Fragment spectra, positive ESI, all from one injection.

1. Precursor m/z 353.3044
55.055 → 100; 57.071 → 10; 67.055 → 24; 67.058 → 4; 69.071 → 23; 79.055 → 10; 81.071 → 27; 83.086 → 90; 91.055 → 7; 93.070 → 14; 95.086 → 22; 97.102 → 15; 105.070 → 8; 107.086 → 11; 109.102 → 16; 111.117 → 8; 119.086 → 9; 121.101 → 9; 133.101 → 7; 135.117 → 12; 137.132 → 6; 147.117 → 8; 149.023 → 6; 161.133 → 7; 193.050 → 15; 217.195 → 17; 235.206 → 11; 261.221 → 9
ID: Tentative composition C22H41O3+. Energy setting: 27.5.
Peak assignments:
  235.206 = C16H27O+
  161.133 = C12H17+
  147.117 = C11H15+
  137.132 = C10H17+
  135.117 = C10H15+
  133.101 = C10H13+
  121.101 = C9H13+
  119.086 = C9H11+
  111.117 = C8H15+
  109.102 = C8H13+
  107.086 = C8H11+
  105.070 = C8H9+
  97.102 = C7H13+
  95.086 = C7H11+
  93.070 = C7H9+
  91.055 = C7H7+
  83.086 = C6H11+
  81.071 = C6H9+
  79.055 = C6H7+
  69.071 = C5H9+
  67.055 = C5H7+
  57.071 = C4H9+
  55.055 = C4H7+

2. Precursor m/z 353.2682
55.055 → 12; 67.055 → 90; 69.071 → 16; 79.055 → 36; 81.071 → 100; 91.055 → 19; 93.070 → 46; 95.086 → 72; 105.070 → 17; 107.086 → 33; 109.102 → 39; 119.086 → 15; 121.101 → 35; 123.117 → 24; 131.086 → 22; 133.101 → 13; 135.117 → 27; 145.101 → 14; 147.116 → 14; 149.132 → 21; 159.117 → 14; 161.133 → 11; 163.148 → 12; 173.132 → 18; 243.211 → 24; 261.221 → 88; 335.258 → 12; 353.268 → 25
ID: A weak lead: MG 18:3, C21H36O4, [M+H]+. Energy setting: 27.5.
Peak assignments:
  353.268 = precursor
  335.258 = C21H35O3+
  261.221 = C18H29O+
  243.211 = C18H27+
  173.132 = C13H17+
  163.148 = C12H19+
  161.133 = C12H17+
  159.117 = C12H15+
  149.132 = C11H17+
  147.116 = C11H15+
  145.101 = C11H13+
  135.117 = C10H15+
  133.101 = C10H13+
  131.086 = C10H11+
  123.117 = C9H15+
  121.101 = C9H13+
  119.086 = C9H11+
  109.102 = C8H13+
  107.086 = C8H11+
  105.070 = C8H9+
  95.086 = C7H11+
  93.070 = C7H9+
  91.055 = C7H7+
  81.071 = C6H9+
  79.055 = C6H7+
  69.071 = C5H9+
  67.055 = C5H7+
  55.055 = C4H7+

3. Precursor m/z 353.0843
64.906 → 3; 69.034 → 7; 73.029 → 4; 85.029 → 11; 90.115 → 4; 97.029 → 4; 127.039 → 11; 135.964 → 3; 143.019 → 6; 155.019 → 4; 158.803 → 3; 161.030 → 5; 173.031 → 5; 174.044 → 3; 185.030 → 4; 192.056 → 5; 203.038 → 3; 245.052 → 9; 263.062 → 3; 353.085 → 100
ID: Fragments with one fitting formula: 127.039 C6H7O3+, 97.029 C5H5O2+. Energy setting: 27.5.

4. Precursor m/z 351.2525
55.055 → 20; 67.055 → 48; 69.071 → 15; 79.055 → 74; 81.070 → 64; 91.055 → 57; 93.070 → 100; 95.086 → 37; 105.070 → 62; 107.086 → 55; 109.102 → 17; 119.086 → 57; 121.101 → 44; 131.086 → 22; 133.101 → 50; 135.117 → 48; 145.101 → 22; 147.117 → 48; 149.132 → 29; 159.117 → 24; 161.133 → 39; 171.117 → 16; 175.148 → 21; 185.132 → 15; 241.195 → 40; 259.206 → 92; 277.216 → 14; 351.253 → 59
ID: C21H35O4+; most likely C21H34O4 as [M+H]+. No structure assigned. Energy setting: 27.5.
Peak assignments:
  351.253 = precursor
  277.216 = C18H29O2+
  259.206 = C18H27O+
  241.195 = C18H25+
  185.132 = C14H17+
  175.148 = C13H19+
  171.117 = C13H15+
  161.133 = C12H17+
  159.117 = C12H15+
  149.132 = C11H17+
  147.117 = C11H15+
  145.101 = C11H13+
  135.117 = C10H15+
  133.101 = C10H13+
  131.086 = C10H11+
  121.101 = C9H13+
  119.086 = C9H11+
  109.102 = C8H13+
  107.086 = C8H11+
  105.070 = C8H9+
  95.086 = C7H11+
  93.070 = C7H9+
  91.055 = C7H7+
  81.070 = C6H9+
  79.055 = C6H7+
  69.071 = C5H9+
  67.055 = C5H7+
  55.055 = C4H7+

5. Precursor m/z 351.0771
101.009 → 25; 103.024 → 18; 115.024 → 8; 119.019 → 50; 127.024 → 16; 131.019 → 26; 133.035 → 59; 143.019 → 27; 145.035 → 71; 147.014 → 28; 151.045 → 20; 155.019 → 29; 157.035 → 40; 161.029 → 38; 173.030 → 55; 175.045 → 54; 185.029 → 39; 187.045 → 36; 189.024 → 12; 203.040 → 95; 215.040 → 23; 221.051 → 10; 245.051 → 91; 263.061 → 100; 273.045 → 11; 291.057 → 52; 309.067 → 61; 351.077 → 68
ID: Losses from the precursor: C2H2O to 309.067, C2H4O2 to 291.057, C6H10O5 to 189.024, C6H8O6 to 175.045. Energy setting: 27.5.

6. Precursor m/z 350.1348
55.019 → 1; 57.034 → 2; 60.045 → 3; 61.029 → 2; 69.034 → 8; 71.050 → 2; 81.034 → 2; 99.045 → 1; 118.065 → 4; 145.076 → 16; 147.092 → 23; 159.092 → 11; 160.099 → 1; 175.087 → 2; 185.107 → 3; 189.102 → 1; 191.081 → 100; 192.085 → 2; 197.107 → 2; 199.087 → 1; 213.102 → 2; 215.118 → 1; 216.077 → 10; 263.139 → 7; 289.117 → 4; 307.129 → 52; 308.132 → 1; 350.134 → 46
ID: C16H20N3O6+; most likely C16H19N3O6 as [M+H]+. No structure assigned. Energy setting: 27.5.
Peak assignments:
  350.134 = precursor
  307.129 = C15H19N2O5+
  263.139 = C14H19N2O3+
  216.077 = C11H10N3O2+
  191.081 = C10H11N2O2+
  159.092 = C10H11N2+
  147.092 = C9H11N2+
  145.076 = C9H9N2+
  69.034 = C4H5O+

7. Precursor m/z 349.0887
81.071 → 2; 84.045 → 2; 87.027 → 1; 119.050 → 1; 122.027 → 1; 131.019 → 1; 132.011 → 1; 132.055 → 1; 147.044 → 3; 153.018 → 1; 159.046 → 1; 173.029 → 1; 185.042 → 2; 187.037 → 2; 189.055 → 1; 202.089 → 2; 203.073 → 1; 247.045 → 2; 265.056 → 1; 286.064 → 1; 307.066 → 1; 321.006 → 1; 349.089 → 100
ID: Losses from the precursor: C6H10O5 to 187.037. Fragments with one fitting formula: 84.045 C4H6NO+. Energy setting: 27.5.

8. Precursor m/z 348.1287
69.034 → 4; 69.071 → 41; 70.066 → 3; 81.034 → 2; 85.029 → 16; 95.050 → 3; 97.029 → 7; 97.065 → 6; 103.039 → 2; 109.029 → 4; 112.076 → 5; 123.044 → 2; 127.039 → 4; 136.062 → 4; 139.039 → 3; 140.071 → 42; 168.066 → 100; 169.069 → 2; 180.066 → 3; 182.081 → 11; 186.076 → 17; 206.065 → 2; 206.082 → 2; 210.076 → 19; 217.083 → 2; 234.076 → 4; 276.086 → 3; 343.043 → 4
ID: C14H22NO9+; most likely C14H21NO9 as [M+H]+. No structure assigned. Energy setting: 27.5.
Peak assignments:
  210.076 = C10H12NO4+
  186.076 = C8H12NO4+
  182.081 = C9H12NO3+
  168.066 = C8H10NO3+
  140.071 = C7H10NO2+
  127.039 = C6H7O3+
  112.076 = C6H10NO+
  109.029 = C6H5O2+
  97.065 = C6H9O+
  97.029 = C5H5O2+
  85.029 = C4H5O2+
  69.071 = C5H9+
  69.034 = C4H5O+

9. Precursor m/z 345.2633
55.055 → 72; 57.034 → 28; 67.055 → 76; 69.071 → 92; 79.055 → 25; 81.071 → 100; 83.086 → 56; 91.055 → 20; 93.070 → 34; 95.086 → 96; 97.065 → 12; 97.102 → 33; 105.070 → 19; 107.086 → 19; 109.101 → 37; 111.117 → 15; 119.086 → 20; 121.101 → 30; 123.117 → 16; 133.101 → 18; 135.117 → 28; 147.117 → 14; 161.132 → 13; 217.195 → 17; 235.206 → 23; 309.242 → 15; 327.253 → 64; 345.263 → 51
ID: A weak lead: MG 16:1;O, C19H36O5, [M+H]+. Energy setting: 27.5.
Peak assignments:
  345.263 = precursor
  327.253 = C19H35O4+
  309.242 = C19H33O3+
  235.206 = C16H27O+
  217.195 = C16H25+
  161.132 = C12H17+
  147.117 = C11H15+
  135.117 = C10H15+
  133.101 = C10H13+
  123.117 = C9H15+
  121.101 = C9H13+
  119.086 = C9H11+
  111.117 = C8H15+
  109.101 = C8H13+
  107.086 = C8H11+
  105.070 = C8H9+
  97.102 = C7H13+
  97.065 = C6H9O+
  95.086 = C7H11+
  93.070 = C7H9+
  91.055 = C7H7+
  83.086 = C6H11+
  81.071 = C6H9+
  79.055 = C6H7+
  69.071 = C5H9+
  67.055 = C5H7+
  57.034 = C3H5O+
  55.055 = C4H7+

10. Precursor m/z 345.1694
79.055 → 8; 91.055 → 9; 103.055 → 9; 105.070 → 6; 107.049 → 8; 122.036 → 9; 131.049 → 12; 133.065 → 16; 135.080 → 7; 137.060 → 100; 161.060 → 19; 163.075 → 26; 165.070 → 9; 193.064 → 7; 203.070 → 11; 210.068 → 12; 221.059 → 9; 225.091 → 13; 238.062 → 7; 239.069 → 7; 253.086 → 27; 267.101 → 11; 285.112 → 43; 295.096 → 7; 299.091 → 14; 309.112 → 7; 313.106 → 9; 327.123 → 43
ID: C20H25O5+; most likely C20H24O5 as [M+H]+. No structure assigned. Energy setting: 27.5.
Peak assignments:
  285.112 = C17H17O4+
  267.101 = C17H15O3+
  225.091 = C15H13O2+
  210.068 = C14H10O2+•
  203.070 = C12H11O3+
  165.070 = C13H9+
  163.075 = C10H11O2+
  161.060 = C10H9O2+
  137.060 = C8H9O2+
  135.080 = C9H11O+
  133.065 = C9H9O+
  131.049 = C9H7O+
  107.049 = C7H7O+
  105.070 = C8H9+
  103.055 = C8H7+
  91.055 = C7H7+
  79.055 = C6H7+

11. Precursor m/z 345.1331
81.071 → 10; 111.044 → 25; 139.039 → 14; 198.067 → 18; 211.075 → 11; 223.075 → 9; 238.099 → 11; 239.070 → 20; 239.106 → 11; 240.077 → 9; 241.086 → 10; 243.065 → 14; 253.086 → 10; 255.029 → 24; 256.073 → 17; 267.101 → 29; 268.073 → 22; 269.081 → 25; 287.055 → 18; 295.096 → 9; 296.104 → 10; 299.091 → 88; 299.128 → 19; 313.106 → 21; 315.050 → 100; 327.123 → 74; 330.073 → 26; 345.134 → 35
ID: C19H21O6+; most likely C19H20O6 as [M+H]+. No structure assigned. Class: 2-arylbenzofuran flavonoids. Energy setting: 27.5.
Peak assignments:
  345.134 = precursor
  327.123 = C19H19O5+
  313.106 = C18H17O5+
  299.128 = C18H19O4+
  299.091 = C17H15O5+
  296.104 = C18H16O4+•
  295.096 = C18H15O4+
  287.055 = C15H11O6+
  269.081 = C16H13O4+
  268.073 = C16H12O4+•
  267.101 = C17H15O3+
  256.073 = C15H12O4+•
  253.086 = C16H13O3+
  243.065 = C14H11O4+
  241.086 = C15H13O3+
  239.106 = C16H15O2+
  239.070 = C15H11O3+
  238.099 = C16H14O2+•
  223.075 = C15H11O2+
  211.075 = C14H11O2+
  198.067 = C13H10O2+•
  139.039 = C7H7O3+
  111.044 = C6H7O2+
  81.071 = C6H9+

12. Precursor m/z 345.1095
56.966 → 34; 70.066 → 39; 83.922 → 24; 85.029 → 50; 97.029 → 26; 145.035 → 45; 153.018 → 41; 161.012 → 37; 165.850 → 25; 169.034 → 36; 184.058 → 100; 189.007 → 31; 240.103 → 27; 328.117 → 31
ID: Fragments with one fitting formula: 97.029 C5H5O2+, 85.029 C4H5O2+. Energy setting: 27.5.

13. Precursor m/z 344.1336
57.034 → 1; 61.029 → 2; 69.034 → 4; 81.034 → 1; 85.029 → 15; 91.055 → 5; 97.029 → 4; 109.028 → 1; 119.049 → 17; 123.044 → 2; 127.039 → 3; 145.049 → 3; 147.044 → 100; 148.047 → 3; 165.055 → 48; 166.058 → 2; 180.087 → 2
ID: Tentatively Coumaroyl Hexoside, O=C(C=Cc1ccc(O)cc1)OC1OC(CO)C(O)C(O)C1O or a related isomer (C15H18O8, [M+NH4]+). Class: Cinnamic acids and derivatives. Energy setting: 27.5.
Peak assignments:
  165.055 = C9H9O3+
  147.044 = C9H7O2+
  119.049 = C8H7O+
  91.055 = C7H7+
  85.029 = C4H5O2+
Structure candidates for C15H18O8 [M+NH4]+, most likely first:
  0.55 Coumaroyl Hexoside, O=C(C=Cc1ccc(O)cc1)OC1OC(CO)C(O)C(O)C1O
  0.05 O=C(C=Cc1ccccc1O)OC1OC(CO)C(O)C(O)C1O
  0.04 O=C(C=Cc1ccc(O)cc1)OCC1OC(O)C(O)C(O)C1O
  0.04 O=C(O)C=Cc1ccc(OC2OC(CO)C(O)C(O)C2O)cc1
  0.32 other

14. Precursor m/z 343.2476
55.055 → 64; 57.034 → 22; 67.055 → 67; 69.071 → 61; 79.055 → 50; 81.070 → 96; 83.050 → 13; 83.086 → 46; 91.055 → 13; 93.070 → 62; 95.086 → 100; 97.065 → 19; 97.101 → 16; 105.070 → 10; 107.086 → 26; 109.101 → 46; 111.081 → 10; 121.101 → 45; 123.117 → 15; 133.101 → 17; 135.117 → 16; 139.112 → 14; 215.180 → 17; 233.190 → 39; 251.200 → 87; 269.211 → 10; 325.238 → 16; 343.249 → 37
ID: C19H35O5+; most likely C19H34O5 as [M+H]+. No structure assigned. Energy setting: 27.5.
Peak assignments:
  343.249 = precursor
  325.238 = C19H33O4+
  269.211 = C16H29O3+
  251.200 = C16H27O2+
  233.190 = C16H25O+
  215.180 = C16H23+
  139.112 = C9H15O+
  135.117 = C10H15+
  133.101 = C10H13+
  123.117 = C9H15+
  121.101 = C9H13+
  111.081 = C7H11O+
  109.101 = C8H13+
  107.086 = C8H11+
  105.070 = C8H9+
  97.101 = C7H13+
  97.065 = C6H9O+
  95.086 = C7H11+
  93.070 = C7H9+
  91.055 = C7H7+
  83.086 = C6H11+
  83.050 = C5H7O+
  81.070 = C6H9+
  79.055 = C6H7+
  69.071 = C5H9+
  67.055 = C5H7+
  57.034 = C3H5O+
  55.055 = C4H7+

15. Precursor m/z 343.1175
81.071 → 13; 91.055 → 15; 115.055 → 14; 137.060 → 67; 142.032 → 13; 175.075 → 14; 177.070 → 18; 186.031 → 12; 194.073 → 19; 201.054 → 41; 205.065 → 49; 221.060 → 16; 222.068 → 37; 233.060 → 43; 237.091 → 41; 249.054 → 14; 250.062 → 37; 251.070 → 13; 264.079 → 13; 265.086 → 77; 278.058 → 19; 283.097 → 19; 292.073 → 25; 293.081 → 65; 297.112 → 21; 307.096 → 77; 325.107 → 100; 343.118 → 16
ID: Tentatively Decarboxylated 8,5'-diferulic acid, COc1cc(C=Cc2cc(C=CC(=O)O)cc(OC)c2O)ccc1O or a related isomer (C19H18O6, [M+H]+). Energy setting: 27.5.
Peak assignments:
  343.118 = precursor
  325.107 = C19H17O5+
  307.096 = C19H15O4+
  297.112 = C18H17O4+
  293.081 = C18H13O4+
  292.073 = C18H12O4+•
  283.097 = C17H15O4+
  278.058 = C17H10O4+•
  265.086 = C17H13O3+
  264.079 = C17H12O3+•
  251.070 = C16H11O3+
  250.062 = C16H10O3+•
  249.054 = C16H9O3+
  237.091 = C16H13O2+
  233.060 = C16H9O2+
  222.068 = C15H10O2+•
  221.060 = C15H9O2+
  205.065 = C15H9O+
  201.054 = C12H9O3+
  194.073 = C14H10O+•
  186.031 = C11H6O3+•
  177.070 = C14H9+
  175.075 = C11H11O2+
  137.060 = C8H9O2+
  115.055 = C9H7+
  91.055 = C7H7+
  81.071 = C6H9+
Structure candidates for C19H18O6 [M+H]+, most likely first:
  0.09 Decarboxylated 8,5'-diferulic acid, COc1cc(C=Cc2cc(C=CC(=O)O)cc(OC)c2O)ccc1O
  0.09 COc1cc(C=Cc2cc(O)c(OC)cc2C=CC(=O)O)ccc1O
  0.82 other

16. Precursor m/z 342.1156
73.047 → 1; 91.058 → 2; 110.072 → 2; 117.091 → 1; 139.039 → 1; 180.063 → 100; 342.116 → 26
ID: Tentative formulas, best first: C13H21NNaO8+ (score 0.68, explains 76%). The first would be C13H21NO8 as [M+Na]+. Losses from the precursor: C6H10O5 to 180.063. Energy setting: 27.5.

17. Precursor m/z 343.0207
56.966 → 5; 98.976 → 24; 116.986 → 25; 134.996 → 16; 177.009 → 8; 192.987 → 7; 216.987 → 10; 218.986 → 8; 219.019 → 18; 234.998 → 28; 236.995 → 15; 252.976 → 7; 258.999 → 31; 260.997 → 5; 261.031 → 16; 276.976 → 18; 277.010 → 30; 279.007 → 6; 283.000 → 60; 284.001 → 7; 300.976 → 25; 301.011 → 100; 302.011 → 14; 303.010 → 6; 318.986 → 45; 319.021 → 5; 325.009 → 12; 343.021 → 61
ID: Reads as metal adduct ion. Energy setting: 27.5.

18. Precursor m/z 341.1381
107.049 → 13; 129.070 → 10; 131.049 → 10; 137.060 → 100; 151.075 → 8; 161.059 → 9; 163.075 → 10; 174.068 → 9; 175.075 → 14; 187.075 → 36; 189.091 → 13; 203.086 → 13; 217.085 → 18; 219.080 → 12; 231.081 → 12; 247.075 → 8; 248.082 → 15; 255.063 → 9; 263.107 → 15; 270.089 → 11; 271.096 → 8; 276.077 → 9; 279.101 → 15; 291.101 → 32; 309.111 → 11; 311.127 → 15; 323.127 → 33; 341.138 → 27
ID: [M+H-H2O]+ of C20H22O6; best candidate, uncertain: pinoresinol, COc1cc(C2OCC3C(c4ccc(O)c(OC)c4)OCC23)ccc1O. Energy setting: 27.5.
Peak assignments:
  341.138 = precursor
  311.127 = C19H19O4+
  291.101 = C19H15O3+
  271.096 = C16H15O4+
  270.089 = C16H14O4+•
  263.107 = C18H15O2+
  248.082 = C17H12O2+•
  247.075 = C17H11O2+
  231.081 = C17H11O+
  219.080 = C16H11O+
  217.085 = C13H13O3+
  203.086 = C16H11+
  189.091 = C12H13O2+
  187.075 = C12H11O2+
  175.075 = C11H11O2+
  163.075 = C10H11O2+
  161.059 = C10H9O2+
  151.075 = C9H11O2+
  137.060 = C8H9O2+
  131.049 = C9H7O+
  129.070 = C10H9+
  107.049 = C7H7O+
Structure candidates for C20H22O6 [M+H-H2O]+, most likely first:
  0.70 pinoresinol, COc1cc(C2OCC3C(c4ccc(O)c(OC)c4)OCC23)ccc1O
  0.08 COc1cc(C2c3cc(O)c(OC)cc3CC3C(O)OCC23)ccc1O
  0.07 COc1cc(C2c3cc(O)c(OC)cc3C(O)C3COCC23)ccc1O
  0.15 other

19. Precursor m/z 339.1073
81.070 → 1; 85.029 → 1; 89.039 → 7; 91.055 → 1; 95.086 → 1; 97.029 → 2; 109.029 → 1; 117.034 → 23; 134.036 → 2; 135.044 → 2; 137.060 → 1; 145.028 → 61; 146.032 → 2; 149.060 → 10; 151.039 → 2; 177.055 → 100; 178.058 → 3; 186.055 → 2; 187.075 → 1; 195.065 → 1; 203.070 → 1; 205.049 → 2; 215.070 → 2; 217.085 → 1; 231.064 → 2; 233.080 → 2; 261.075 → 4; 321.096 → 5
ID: Tentatively HY-N2723, COc1cc(C=CC(=O)OCC2OC(O)C(O)C(O)C2O)ccc1O or a related isomer (C16H20O9, [M+H-H2O]+). Class: Cinnamic acids and derivatives. Energy setting: 27.5.
Peak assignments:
  321.096 = C16H17O7+
  261.075 = C14H13O5+
  177.055 = C10H9O3+
  149.060 = C9H9O2+
  145.028 = C9H5O2+
  117.034 = C8H5O+
  89.039 = C7H5+
Structure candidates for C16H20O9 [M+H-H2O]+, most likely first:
  0.19 HY-N2723, COc1cc(C=CC(=O)OCC2OC(O)C(O)C(O)C2O)ccc1O
  0.14 Feruloyl Hexoside, COc1cc(C=CC(=O)OC2OC(CO)C(O)C(O)C2O)ccc1O
  0.67 other

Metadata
Study organism: Morella rubra
Acquired on: Q Exactive
Data set: Reference metabolome of Morella rubra, several tissues, redundant spectra removed
